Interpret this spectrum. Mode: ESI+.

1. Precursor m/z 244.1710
130.070:3 145.061:4 146.063:18 158.057:4 159.069:68 162.049:6 168.078:4 172.076:42[C11H10NO+ (loss of C5H12)] 174.067:5 175.065:16 176.071:3 177.037:3 184.075:15 185.090:7 186.062:10 199.098:6 200.062:3 203.094:8 210.093:5 214.131:4 242.120:5 244.168:100[C16H22NO+ (precursor)]
Call: Tentative composition C16H22NO+. A better scan would help confirm this. Confidence 0.75. Elutes at 3.6 min.

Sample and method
Organism: Pseudomonas aeruginosa
MS platform: microTOF LC
Sample: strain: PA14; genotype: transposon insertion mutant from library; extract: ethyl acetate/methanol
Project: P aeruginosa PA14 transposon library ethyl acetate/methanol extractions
